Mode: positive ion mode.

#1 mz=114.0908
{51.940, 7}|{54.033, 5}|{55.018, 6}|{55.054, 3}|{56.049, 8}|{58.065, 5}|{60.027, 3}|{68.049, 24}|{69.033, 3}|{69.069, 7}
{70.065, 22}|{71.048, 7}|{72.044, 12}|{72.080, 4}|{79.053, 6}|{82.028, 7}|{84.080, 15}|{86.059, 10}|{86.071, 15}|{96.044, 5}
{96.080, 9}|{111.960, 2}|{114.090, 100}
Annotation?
Neutral losses: C2H4 to 86.059, CH2O to 84.080, C3H6 to 72.044, C2H6O to 68.049. Ion C6H12NO+, likely [M+H]+ of C6H11NO; structure open. tR 846 s.
Possible structures for C6H11NO [M+H]+ (probability): Caprolactam, OC1=NCCCCC1 33%; 2-imino-4-methylpentanal, CC(C)CC(=N)C=O 5%; 2-iminohexanal, CCCCC(=N)C=O 5%; other 57%

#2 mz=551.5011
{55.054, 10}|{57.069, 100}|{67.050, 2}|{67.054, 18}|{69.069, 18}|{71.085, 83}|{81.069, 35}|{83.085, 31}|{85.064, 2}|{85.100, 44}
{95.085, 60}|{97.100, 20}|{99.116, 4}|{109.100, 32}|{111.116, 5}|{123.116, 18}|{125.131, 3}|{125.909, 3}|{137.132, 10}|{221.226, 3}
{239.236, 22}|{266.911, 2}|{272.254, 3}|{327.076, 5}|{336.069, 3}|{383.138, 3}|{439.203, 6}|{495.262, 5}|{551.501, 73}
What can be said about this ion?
Best ion formula, uncertain: C35H67O4+. tR 846 s.

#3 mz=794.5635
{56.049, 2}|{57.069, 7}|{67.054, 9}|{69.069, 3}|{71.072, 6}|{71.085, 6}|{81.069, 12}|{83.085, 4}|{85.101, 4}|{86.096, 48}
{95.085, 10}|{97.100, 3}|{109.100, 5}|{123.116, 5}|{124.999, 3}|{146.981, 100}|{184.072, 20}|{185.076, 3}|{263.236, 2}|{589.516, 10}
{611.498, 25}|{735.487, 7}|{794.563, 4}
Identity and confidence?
Peaks explained: 146.981 C2H5NaO4P+, 95.085 C7H11+, 86.096 C5H12N+, 81.069 C6H9+. Ion C43H82NNaO8P+, likely [M+Na]+ of C43H82NO8P; structure open. tR 846 s.

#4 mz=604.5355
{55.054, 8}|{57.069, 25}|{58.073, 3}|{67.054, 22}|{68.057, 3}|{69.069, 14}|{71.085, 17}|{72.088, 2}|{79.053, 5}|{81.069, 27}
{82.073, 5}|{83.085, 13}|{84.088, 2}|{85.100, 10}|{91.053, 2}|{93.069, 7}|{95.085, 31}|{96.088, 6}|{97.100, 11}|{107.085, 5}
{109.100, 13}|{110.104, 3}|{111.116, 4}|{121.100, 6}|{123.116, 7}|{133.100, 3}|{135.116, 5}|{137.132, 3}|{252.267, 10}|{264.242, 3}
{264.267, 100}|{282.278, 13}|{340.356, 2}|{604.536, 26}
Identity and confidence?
Small ions: 95.085 C7H11+, 81.069 C6H9+, 71.085 C5H11+, 67.054 C5H7+, 57.069 C4H9+. tR 848 s.

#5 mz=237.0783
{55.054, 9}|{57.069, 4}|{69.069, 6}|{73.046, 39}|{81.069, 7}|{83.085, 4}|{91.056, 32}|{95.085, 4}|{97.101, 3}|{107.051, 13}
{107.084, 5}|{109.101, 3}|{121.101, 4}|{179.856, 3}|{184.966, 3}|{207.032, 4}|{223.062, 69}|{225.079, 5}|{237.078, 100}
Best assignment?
Likely siloxane background ion. tR 849 s.

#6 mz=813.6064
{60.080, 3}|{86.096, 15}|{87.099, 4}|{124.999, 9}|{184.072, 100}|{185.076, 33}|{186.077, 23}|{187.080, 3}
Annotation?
Best ion formula, uncertain: C45H86N2O8P+. This ion alone may not settle the call. tR 850 s.

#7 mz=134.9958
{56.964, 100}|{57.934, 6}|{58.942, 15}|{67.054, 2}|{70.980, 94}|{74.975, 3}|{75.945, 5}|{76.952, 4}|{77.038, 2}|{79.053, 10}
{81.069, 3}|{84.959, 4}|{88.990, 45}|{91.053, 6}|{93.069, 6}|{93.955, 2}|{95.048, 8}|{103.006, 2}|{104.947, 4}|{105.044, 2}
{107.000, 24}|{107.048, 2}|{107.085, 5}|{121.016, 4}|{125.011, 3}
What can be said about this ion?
Reads as calcium adduct ion (CaC2H7O4+). tR 851 s.

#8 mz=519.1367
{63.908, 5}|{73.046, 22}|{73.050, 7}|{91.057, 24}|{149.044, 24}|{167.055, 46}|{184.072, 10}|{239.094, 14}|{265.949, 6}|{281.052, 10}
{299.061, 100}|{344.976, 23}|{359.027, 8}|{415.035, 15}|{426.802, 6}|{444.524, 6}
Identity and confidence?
Likely siloxane background ion. tR 851 s.

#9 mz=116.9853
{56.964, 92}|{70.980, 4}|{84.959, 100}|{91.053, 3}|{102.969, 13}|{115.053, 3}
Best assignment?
Likely inorganic or metal-containing ion. tR 851 s.

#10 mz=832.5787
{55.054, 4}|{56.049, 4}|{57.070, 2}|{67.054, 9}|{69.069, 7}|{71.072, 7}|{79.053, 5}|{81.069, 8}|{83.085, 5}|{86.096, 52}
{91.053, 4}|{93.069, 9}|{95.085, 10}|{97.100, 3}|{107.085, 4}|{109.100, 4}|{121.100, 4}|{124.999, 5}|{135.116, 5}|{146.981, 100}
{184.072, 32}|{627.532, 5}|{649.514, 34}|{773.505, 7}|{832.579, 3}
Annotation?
Ion C46H84NNaO8P+, likely [M+Na]+ of C46H84NO8P; structure open. tR 852 s.

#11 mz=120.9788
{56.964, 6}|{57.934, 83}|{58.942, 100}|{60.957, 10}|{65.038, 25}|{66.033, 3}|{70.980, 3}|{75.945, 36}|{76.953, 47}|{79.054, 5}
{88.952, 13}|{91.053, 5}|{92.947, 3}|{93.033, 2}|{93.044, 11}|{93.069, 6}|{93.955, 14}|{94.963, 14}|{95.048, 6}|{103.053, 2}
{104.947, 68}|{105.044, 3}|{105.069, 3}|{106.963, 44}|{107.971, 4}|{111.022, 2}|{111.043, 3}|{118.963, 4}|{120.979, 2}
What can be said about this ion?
Likely inorganic or metal-containing ion. tR 852 s.

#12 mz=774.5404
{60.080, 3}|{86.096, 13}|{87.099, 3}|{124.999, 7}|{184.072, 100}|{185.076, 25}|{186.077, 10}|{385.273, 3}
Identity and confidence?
The ion is C45H77NO7P+. Class: Glycerophospholipids. This scan alone may not settle the call. tR 852 s.

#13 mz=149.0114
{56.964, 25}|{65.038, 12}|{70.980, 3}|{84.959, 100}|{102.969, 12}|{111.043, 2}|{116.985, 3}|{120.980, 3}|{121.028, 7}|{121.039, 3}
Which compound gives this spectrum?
Reads as calcium adduct ion (CaC3H9O4+). This scan alone may not settle the call. tR 853 s.

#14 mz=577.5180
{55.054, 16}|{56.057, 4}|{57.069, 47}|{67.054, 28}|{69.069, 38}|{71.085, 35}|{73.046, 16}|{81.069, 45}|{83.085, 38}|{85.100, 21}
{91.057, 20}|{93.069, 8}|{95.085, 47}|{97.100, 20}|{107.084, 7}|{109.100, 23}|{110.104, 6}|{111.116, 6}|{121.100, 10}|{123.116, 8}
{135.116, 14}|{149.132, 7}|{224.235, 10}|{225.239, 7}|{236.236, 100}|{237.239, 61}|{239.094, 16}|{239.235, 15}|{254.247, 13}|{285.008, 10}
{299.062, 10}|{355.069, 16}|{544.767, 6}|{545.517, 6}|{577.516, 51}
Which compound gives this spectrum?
Fragment formulas: 95.085 C7H11+, 83.085 C6H11+, 81.069 C6H9+, 71.085 C5H11+, 69.069 C5H9+, 57.069 C4H9+. Best ion formula, uncertain: C37H69O4+. tR 854 s.

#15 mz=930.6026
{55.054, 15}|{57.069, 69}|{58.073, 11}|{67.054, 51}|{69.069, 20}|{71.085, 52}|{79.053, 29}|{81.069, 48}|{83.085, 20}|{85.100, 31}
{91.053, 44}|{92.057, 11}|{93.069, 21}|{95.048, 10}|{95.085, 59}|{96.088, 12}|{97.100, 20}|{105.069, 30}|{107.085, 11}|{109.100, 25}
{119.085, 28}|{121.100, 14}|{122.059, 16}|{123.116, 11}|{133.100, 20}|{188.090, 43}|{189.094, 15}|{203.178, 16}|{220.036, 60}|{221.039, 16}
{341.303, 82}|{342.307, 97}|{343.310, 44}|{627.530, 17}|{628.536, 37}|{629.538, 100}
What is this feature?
Fragment formulas: 341.303 C21H41O3+, 220.036 C7H11NO5P+, 95.085 C7H11+, 57.069 C4H9+. Ion C49H89NO13P+, likely [M+H]+ of C49H88NO13P; structure open. tR 854 s.
Possible structures for C49H88NO13P [M+H]+ (probability): CCCCCC=CCC=CCC=CCC=CCCCC(=O)OC(COC(=O)CCCCCCCCCCCCCCCCC)COP(=O)(O)OCCNCC1(O)OCC(O)C(O)C1O 13%; other 87%

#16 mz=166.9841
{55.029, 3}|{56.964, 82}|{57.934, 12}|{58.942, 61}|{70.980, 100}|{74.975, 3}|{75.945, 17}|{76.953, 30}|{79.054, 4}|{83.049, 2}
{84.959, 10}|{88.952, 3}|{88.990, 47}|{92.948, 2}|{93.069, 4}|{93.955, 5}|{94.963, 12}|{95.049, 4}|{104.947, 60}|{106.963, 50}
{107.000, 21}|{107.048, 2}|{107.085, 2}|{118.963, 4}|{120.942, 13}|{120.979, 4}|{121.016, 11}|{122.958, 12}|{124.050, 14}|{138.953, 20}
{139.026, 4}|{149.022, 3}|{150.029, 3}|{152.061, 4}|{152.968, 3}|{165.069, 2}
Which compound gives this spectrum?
Likely inorganic or metal-containing ion. tR 855 s.

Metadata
MS platform: Orbitrap Fusion Lumos
Method: C18 HSS T3, positive mode
Run type: blank
Study: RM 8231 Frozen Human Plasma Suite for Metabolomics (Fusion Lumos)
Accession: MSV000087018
